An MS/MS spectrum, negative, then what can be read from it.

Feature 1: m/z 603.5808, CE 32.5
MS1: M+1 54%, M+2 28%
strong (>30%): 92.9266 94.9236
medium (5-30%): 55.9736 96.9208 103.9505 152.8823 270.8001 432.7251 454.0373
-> Likely inorganic or metal-containing ion. Confidence 0.65. RT 0.2 min.

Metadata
Organism or sample type: Homo sapiens
MS platform: Thermo Q Exactive Orbitrap
Strain: A375
Method: negative ion mode, C18 reversed phase
Material: melanoma cells
Extract: methanol
This injection: chromatography: Reversed phase; Phenomenex Kinetex C18 (30 x 2.1mm,1.7 um)
Data set: Ranolazine induced metabolic rewiring improves melanoma responses to targeted therapy and immunotherapy - lipidomics
Accession: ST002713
